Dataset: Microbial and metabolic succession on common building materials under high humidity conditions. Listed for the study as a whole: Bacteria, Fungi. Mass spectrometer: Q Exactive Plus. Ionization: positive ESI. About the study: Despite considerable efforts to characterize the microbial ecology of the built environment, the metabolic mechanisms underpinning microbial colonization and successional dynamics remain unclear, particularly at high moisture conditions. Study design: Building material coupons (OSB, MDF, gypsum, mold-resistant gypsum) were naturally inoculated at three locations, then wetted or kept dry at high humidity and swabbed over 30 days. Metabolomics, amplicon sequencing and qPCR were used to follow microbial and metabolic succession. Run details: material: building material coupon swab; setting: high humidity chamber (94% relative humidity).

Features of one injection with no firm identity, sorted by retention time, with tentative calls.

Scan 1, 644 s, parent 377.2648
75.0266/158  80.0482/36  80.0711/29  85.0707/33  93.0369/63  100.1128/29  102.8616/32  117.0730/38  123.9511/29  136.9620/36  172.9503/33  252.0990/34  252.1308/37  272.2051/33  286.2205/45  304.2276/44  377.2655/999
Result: Ion formula C21H38NaO4+; adduct and structure open. Another ion of the same compound would help confirm this.

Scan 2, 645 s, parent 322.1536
69.0704/134(C5H9+)  113.9338/38  120.1601/34  122.1340/30  155.0602/32  226.0976/169(C13H12N3O+ (loss of C6H8O))  227.1000/41  254.0921/651(C14H12N3O2+ (loss of C5H8))  266.0916/999(C15H12N3O2+ (loss of C4H8))  267.0962/74  322.1548/145(C19H20N3O2+ precursor)
Result: Tentatively C=CC(C)(C)c1[nH]c2ccccc2c1C=c1nc(O)c(=C)[nH]c1=O (C19H19N3O2, [M+H]+). Likely class: Indoles and derivatives.
Structure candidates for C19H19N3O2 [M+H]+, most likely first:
C=CC(C)(C)c1[nH]c2ccccc2c1C=c1nc(O)c(=C)[nH]c1=O (0.68)
not listed (0.32)

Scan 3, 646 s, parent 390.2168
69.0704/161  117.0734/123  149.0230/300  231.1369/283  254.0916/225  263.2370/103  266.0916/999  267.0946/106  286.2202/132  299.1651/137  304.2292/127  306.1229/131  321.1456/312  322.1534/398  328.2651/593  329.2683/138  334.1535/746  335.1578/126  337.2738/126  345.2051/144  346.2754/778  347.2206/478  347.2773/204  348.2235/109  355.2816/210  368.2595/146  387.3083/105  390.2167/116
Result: Likely formula C24H27N3O2 ([M+H]+, ion C24H28N3O2+).
